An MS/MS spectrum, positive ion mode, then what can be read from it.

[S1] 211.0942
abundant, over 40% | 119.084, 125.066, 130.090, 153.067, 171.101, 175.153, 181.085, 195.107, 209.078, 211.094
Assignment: Likely formula C9H16O4 ([M+Na]+, ion C9H16NaO4+). Some main peaks are unassigned, so the spectrum may be mixed. Elutes at 81 s.

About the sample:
Source given for the study: environmental samples
Acquired on: maXis
Study design: MS/MS data were collected from surfaces inside houses along a gradient of urbanization in the Amazon. Samples are from walls and floors in kitchens, bedrooms and living rooms of villages.
This injection: setting: houses along an urbanization gradient, Amazon; material: house surface swab
Study: Amazon urbanization - housing analysis
Tags: urbanization, housing, Amazon, environment
